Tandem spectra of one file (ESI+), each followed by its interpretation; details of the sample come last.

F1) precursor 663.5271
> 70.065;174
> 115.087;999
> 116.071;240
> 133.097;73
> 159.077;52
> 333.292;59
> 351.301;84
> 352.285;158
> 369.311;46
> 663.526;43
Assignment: Tentative composition C37H72N2NaO6+. This ion alone may not settle the call. Estimated probability 0.64. It comes off at 20.3 min.
Peak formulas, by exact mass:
- m/z 70.065 C4H8N+
- m/z 115.087 C5H11N2O+
- m/z 116.071 C5H10NO2+
- m/z 133.097 C5H13N2O2+
- m/z 352.285 C21H38NO3+
- m/z 369.311 C21H41N2O3+
- m/z 663.526 C37H72N2NaO6+ (precursor)

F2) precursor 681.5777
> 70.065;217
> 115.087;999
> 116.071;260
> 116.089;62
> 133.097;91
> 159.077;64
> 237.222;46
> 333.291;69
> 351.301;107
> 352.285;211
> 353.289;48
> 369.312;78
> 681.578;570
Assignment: Tentatively CCCCCCCCCCCCCC(CC(=O)NC(CCCN)C(=O)O)OC(=O)CC(O)CCCCCCCC1CC1CCCCCC or a related isomer (C40H76N2O6, [M+H]+). Likely class: Carboxylic acids and derivatives. Estimated probability 0.53. It comes off at 20.9 min.
Peak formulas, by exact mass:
- m/z 70.065 C4H8N+
- m/z 115.087 C5H11N2O+
- m/z 116.071 C5H10NO2+
- m/z 133.097 C5H13N2O2+
- m/z 159.077 C6H11N2O3+
- m/z 237.222 C16H29O+
- m/z 333.291 C21H37N2O+
- m/z 351.301 C21H39N2O2+
- m/z 352.285 C21H38NO3+
- m/z 681.578 C40H77N2O6+ (precursor)
Candidates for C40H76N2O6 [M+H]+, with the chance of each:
- CCCCCCCCCCCCCC(CC(=O)NC(CCCN)C(=O)O)OC(=O)C(O)CCCCCCCCC1CC1CCCCCC, p=0.30
- CCCCCCCCCCCCCC(CC(=O)NC(CCCN)C(=O)O)OC(=O)CC(O)CCCCCCCC1CC1CCCCCC, p=0.30
- something else, p=0.40

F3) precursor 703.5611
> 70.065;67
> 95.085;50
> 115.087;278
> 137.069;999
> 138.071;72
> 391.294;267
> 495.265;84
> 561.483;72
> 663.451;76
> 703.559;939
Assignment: Ion C40H76N2NaO6+, likely [M+Na]+ of C40H76N2O6; structure open. Estimated probability 0.82. It comes off at 22.5 min.
Peak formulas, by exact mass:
- m/z 70.065 C4H8N+
- m/z 95.085 C7H11+
- m/z 115.087 C5H11N2O+
- m/z 137.069 C5H10N2NaO+
- m/z 703.559 C40H76N2NaO6+ (precursor)
Candidates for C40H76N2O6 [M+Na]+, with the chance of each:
- CCCCCCCCCCCCCC(CC(=O)NC(CCCN)C(=O)O)OC(=O)CC(O)CCCCCCCC1CC1CCCCCC, p=0.45
- CCCCCCCCCCCCCC(CC(=O)NC(CCCN)C(=O)O)OC(=O)C(O)CCCCCCCCC1CC1CCCCCC, p=0.23
- something else, p=0.32

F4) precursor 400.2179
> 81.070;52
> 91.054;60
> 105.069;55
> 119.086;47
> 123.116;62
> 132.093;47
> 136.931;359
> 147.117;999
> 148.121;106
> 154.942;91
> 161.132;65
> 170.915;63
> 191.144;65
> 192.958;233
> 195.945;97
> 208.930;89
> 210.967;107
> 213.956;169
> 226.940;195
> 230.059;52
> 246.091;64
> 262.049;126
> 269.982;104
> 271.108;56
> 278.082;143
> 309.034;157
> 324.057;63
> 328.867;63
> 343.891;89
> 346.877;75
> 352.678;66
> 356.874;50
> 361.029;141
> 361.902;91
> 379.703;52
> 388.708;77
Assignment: Tentative composition C16H34NO10+. The call may need more than this one scan. Some main peaks are unassigned, so the spectrum may be mixed. It comes off at 23.0 min.

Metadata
Species: Burkholderia
Mass spectrometer: impact
Preparation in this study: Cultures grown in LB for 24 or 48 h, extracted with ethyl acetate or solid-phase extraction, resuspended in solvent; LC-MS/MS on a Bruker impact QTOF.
Medium: LB
Extract: ethyl acetate
Strain: Burkholderia cenocepacia K56-2
Genotype: hmgA variant
Study: Burkholderia trimethoprim LB
Keywords: Burkholderia, Trimethoprim
MassIVE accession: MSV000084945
